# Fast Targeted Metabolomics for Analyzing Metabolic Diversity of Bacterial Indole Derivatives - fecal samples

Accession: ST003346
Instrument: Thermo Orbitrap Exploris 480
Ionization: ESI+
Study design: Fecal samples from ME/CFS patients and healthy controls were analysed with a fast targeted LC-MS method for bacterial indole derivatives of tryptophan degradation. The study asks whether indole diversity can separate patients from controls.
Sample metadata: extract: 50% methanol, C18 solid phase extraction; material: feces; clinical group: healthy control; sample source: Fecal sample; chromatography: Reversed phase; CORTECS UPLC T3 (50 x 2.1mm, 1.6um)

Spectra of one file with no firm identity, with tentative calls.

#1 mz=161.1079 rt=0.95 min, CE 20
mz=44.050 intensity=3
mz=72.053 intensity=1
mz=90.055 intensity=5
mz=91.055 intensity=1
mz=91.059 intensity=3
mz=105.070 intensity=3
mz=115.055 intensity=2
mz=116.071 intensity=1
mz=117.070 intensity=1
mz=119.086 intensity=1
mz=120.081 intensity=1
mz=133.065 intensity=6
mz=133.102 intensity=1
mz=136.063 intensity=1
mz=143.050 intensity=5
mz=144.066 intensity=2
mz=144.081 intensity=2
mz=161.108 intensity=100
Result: Tentative composition C10H13N2+.

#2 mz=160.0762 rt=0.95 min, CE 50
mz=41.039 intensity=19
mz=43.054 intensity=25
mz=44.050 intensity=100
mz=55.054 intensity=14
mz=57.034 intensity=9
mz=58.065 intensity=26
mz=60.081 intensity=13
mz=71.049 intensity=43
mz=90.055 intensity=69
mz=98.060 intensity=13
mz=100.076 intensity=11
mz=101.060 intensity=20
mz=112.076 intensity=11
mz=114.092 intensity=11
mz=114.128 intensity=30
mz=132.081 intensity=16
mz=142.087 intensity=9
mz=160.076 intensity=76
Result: The ion is C10H10NO+. A better scan would help confirm this.

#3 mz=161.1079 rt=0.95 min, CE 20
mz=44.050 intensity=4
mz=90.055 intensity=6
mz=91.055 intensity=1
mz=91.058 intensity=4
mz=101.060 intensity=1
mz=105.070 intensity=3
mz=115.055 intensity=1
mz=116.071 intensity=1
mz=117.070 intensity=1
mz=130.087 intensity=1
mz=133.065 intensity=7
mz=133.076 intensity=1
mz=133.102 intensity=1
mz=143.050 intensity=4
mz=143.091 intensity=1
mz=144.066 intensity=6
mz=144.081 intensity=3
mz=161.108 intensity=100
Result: Tentative composition C10H13N2+.

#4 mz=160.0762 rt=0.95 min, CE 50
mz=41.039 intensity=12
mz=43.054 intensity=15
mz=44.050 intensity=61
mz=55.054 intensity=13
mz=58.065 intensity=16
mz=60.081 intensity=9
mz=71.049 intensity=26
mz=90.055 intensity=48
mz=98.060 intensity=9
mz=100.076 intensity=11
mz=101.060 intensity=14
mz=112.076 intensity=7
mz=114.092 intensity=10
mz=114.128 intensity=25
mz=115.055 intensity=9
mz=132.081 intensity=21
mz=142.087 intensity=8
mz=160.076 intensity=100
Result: The ion is C10H10NO+. A better scan would help confirm this.

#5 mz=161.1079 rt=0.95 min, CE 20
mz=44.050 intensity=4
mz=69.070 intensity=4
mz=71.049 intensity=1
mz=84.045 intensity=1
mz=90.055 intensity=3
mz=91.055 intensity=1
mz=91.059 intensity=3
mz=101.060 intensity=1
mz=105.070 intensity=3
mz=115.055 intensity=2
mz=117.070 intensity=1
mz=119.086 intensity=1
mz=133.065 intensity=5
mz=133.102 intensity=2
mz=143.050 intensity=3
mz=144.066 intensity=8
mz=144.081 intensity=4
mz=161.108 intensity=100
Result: Likely formula C10H12N2 ([M+H]+, ion C10H13N2+).

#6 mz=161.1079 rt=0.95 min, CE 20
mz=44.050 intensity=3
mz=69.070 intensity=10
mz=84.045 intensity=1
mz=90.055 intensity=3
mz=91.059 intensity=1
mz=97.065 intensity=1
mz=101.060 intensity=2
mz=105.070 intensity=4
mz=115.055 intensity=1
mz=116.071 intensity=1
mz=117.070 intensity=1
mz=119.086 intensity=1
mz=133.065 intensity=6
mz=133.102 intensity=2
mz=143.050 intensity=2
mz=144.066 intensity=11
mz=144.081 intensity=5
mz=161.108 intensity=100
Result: Tentative composition C10H13N2+.

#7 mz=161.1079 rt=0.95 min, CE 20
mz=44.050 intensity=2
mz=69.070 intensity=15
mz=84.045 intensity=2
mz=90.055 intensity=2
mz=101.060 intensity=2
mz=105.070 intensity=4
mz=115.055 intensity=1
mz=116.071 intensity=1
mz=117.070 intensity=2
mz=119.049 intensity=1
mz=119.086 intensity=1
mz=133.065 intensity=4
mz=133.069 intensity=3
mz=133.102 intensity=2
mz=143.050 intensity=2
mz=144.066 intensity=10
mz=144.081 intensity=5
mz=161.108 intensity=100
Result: Likely formula C10H12N2 ([M+H]+, ion C10H13N2+). Estimated probability 0.71.
Peak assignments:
44.050 = C2H6N+
69.070 = C5H9+ loss of C5H4N2
105.070 = C8H9+ loss of C2H4N2
115.055 = C9H7+ loss of CH6N2
117.070 = C9H9+ loss of CH4N2
119.086 = C9H11+ loss of CH2N2
144.081 = C10H10N+ loss of NH3
161.108 = C10H13N2+ precursor

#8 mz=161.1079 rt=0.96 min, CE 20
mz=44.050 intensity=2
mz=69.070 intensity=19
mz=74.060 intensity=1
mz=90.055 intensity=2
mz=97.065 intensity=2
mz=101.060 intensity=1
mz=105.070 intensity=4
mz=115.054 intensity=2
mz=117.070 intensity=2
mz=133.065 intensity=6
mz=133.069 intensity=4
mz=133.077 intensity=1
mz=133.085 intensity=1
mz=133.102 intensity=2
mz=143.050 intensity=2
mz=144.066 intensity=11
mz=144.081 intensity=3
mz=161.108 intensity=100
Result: Likely formula C10H12N2 ([M+H]+, ion C10H13N2+). Estimated probability 0.79.
Peak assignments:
44.050 = C2H6N+
69.070 = C5H9+ loss of C5H4N2
105.070 = C8H9+ loss of C2H4N2
115.054 = C9H7+ loss of CH6N2
117.070 = C9H9+ loss of CH4N2
133.077 = C8H9N2+ loss of C2H4
144.081 = C10H10N+ loss of NH3
161.108 = C10H13N2+ precursor
Candidates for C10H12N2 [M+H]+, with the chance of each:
tolazoline, c1ccc(CC2=NCCN2)cc1 (0.24)
not listed (0.76)

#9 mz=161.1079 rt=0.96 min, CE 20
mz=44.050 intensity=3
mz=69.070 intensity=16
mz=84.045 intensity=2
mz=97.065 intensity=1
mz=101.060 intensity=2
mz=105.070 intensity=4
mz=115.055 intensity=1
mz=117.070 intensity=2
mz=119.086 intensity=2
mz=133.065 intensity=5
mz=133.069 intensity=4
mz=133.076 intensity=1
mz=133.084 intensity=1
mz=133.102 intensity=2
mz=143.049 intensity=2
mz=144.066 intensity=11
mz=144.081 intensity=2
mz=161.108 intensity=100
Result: Likely formula C10H12N2 ([M+H]+, ion C10H13N2+). Estimated probability 0.80.
Peak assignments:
44.050 = C2H6N+
69.070 = C5H9+ loss of C5H4N2
105.070 = C8H9+ loss of C2H4N2
115.055 = C9H7+ loss of CH6N2
117.070 = C9H9+ loss of CH4N2
119.086 = C9H11+ loss of CH2N2
133.076 = C8H9N2+ loss of C2H4
144.081 = C10H10N+ loss of NH3
161.108 = C10H13N2+ precursor
Candidates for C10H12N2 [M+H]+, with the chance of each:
tolazoline, c1ccc(CC2=NCCN2)cc1 (0.24)
not listed (0.76)

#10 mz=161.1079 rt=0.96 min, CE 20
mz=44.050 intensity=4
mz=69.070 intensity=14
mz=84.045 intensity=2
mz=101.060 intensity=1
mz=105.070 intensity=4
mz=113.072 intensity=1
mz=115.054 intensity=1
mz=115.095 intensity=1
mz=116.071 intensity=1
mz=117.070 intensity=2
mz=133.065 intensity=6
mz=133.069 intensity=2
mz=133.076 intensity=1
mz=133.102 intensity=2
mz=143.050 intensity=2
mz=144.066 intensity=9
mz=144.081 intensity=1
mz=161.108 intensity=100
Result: Likely formula C10H12N2 ([M+H]+, ion C10H13N2+). Estimated probability 0.80.
Peak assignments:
44.050 = C2H6N+
69.070 = C5H9+ loss of C5H4N2
105.070 = C8H9+ loss of C2H4N2
115.054 = C9H7+ loss of CH6N2
117.070 = C9H9+ loss of CH4N2
133.076 = C8H9N2+ loss of C2H4
144.081 = C10H10N+ loss of NH3
161.108 = C10H13N2+ precursor
Candidates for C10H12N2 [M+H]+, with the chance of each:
tolazoline, c1ccc(CC2=NCCN2)cc1 (0.24)
not listed (0.76)

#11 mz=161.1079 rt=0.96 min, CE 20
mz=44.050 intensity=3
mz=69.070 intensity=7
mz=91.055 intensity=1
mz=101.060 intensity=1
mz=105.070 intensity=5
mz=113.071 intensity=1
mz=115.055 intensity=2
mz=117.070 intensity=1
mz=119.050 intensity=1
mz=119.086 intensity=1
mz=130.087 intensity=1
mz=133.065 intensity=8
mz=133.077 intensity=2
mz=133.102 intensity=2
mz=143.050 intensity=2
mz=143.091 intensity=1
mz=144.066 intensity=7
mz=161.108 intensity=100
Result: Likely formula C10H12N2 ([M+H]+, ion C10H13N2+).

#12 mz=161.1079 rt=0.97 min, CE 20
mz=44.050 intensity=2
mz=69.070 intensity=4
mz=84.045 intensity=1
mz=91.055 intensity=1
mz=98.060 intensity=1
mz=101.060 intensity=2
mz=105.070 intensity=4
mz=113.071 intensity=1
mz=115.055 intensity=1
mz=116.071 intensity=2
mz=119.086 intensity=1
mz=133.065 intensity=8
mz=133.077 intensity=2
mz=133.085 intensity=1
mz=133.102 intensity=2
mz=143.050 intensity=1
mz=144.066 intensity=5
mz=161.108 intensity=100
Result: The ion is C10H13N2+. A better scan would help confirm this.

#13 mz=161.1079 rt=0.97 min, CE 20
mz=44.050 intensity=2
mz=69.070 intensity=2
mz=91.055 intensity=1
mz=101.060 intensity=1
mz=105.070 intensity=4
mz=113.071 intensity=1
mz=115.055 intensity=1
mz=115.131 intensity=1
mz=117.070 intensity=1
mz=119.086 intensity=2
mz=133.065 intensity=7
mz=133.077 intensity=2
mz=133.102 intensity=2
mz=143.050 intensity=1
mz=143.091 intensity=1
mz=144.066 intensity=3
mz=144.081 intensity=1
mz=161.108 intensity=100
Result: Likely formula C10H12N2 ([M+H]+, ion C10H13N2+).

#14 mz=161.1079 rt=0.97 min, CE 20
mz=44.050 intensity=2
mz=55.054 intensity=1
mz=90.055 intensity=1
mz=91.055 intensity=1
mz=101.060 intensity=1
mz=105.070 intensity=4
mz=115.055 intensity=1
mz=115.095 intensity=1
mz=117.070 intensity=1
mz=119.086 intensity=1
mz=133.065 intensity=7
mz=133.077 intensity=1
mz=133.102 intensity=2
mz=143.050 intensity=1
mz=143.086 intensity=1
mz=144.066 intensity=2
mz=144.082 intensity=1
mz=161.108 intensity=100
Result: Likely formula C10H12N2 ([M+H]+, ion C10H13N2+).

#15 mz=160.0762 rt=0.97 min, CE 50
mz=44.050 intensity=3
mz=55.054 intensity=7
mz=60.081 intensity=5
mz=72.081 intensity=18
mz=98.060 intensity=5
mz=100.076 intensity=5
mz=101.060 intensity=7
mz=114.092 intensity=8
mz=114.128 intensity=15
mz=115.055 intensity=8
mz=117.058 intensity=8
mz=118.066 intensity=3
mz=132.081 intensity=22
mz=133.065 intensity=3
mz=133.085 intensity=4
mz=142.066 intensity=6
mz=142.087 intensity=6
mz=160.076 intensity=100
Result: Likely formula C10H9NO ([M+H]+, ion C10H10NO+).

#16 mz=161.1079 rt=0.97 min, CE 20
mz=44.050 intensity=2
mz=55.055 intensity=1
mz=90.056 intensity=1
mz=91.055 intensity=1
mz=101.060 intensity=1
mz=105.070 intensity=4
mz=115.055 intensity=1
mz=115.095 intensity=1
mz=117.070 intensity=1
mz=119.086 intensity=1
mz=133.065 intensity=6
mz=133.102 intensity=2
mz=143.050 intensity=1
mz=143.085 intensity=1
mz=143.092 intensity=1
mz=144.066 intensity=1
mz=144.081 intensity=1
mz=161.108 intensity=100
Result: Likely formula C10H12N2 ([M+H]+, ion C10H13N2+).

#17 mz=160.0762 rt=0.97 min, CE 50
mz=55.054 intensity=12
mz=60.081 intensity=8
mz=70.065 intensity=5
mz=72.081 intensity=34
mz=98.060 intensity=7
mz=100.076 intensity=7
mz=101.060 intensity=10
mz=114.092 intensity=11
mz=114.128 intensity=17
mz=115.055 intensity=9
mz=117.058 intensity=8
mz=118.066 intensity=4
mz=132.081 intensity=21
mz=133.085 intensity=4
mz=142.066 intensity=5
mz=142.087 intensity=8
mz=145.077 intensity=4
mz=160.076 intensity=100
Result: Likely formula C10H9NO ([M+H]+, ion C10H10NO+).

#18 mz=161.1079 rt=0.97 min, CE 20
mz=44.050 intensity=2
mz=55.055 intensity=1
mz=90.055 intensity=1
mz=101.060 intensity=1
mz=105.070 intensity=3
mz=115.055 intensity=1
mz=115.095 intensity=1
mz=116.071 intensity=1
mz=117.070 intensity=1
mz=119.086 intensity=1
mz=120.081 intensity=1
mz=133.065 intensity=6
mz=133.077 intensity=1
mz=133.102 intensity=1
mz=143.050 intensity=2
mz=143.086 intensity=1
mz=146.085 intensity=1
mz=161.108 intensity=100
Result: Tentative composition C10H13N2+.

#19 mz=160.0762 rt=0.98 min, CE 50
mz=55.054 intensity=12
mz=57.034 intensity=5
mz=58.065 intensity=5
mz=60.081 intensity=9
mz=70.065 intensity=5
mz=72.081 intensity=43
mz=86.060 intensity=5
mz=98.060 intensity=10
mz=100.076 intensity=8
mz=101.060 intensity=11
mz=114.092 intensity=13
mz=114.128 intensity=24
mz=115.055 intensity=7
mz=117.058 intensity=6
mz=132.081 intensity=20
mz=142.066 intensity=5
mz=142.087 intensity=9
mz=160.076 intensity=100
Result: Likely formula C10H9NO ([M+H]+, ion C10H10NO+).

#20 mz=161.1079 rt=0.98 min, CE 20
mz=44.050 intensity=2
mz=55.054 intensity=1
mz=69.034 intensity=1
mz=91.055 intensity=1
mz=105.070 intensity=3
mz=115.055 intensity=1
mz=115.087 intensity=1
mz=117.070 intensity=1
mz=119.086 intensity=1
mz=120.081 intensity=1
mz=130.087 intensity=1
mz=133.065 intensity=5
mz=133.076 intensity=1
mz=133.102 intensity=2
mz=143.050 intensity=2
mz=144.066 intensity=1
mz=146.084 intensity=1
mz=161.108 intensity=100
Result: Likely formula C10H12N2 ([M+H]+, ion C10H13N2+). Estimated probability 0.77.
Peak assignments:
44.050 = C2H6N+
55.054 = C4H7+
91.055 = C7H7+ loss of C3H6N2
105.070 = C8H9+ loss of C2H4N2
115.055 = C9H7+ loss of CH6N2
117.070 = C9H9+ loss of CH4N2
119.086 = C9H11+ loss of CH2N2
120.081 = C8H10N+ loss of C2H3N
133.076 = C8H9N2+ loss of C2H4
146.084 = C9H10N2+•
161.108 = C10H13N2+ precursor
Candidates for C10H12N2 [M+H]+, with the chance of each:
tolazoline, c1ccc(CC2=NCCN2)cc1 (0.32)
not listed (0.68)

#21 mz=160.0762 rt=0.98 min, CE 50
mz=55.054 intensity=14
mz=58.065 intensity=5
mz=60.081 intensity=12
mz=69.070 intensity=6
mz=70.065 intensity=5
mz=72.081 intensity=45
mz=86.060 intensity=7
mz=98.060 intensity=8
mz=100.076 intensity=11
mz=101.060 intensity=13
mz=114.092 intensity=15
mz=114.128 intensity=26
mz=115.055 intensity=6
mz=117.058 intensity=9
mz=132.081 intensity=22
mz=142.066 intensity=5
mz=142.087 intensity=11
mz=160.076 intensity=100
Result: Likely formula C10H9NO ([M+H]+, ion C10H10NO+).

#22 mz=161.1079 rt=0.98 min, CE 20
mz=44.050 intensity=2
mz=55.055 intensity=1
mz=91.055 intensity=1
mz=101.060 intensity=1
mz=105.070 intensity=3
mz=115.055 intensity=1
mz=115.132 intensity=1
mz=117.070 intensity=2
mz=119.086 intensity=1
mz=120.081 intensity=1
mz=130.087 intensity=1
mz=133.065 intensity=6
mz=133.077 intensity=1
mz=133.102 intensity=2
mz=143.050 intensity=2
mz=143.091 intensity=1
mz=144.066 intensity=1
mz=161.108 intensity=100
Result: Likely formula C10H12N2 ([M+H]+, ion C10H13N2+). Estimated probability 0.78.
Peak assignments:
44.050 = C2H6N+
55.055 = C4H7+
91.055 = C7H7+ loss of C3H6N2
105.070 = C8H9+ loss of C2H4N2
115.055 = C9H7+ loss of CH6N2
117.070 = C9H9+ loss of CH4N2
119.086 = C9H11+ loss of CH2N2
120.081 = C8H10N+ loss of C2H3N
133.077 = C8H9N2+ loss of C2H4
161.108 = C10H13N2+ precursor
Candidates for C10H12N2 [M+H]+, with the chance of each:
tolazoline, c1ccc(CC2=NCCN2)cc1 (0.15)
not listed (0.85)

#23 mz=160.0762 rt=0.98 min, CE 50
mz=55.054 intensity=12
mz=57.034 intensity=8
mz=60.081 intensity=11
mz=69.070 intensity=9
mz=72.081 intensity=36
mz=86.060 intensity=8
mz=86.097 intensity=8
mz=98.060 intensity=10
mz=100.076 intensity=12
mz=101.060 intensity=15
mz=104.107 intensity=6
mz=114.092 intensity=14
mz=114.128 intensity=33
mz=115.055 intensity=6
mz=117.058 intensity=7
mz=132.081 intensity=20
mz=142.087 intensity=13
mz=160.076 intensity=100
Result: Likely formula C10H9NO ([M+H]+, ion C10H10NO+).

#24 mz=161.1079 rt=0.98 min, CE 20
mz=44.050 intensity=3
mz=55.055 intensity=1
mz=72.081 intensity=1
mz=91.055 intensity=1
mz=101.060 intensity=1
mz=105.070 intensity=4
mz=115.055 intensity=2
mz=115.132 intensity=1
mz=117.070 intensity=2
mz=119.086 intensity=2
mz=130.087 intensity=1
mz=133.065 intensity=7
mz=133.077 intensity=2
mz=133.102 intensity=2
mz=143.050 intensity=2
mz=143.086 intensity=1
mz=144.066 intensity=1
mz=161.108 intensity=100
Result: Likely formula C10H12N2 ([M+H]+, ion C10H13N2+). Estimated probability 0.77.
Peak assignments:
44.050 = C2H6N+
55.055 = C4H7+
72.081 = C4H10N+ loss of C6H3N
91.055 = C7H7+ loss of C3H6N2
105.070 = C8H9+ loss of C2H4N2
115.055 = C9H7+ loss of CH6N2
117.070 = C9H9+ loss of CH4N2
119.086 = C9H11+ loss of CH2N2
133.077 = C8H9N2+ loss of C2H4
161.108 = C10H13N2+ precursor
Candidates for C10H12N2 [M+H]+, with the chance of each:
tolazoline, c1ccc(CC2=NCCN2)cc1 (0.31)
not listed (0.69)

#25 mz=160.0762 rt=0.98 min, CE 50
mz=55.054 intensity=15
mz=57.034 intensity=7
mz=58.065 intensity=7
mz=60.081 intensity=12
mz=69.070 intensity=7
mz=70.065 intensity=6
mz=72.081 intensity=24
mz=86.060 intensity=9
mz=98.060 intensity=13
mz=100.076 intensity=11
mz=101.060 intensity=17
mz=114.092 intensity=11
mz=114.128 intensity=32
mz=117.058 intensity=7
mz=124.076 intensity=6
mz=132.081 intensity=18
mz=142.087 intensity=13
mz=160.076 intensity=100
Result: Likely formula C10H9NO ([M+H]+, ion C10H10NO+).
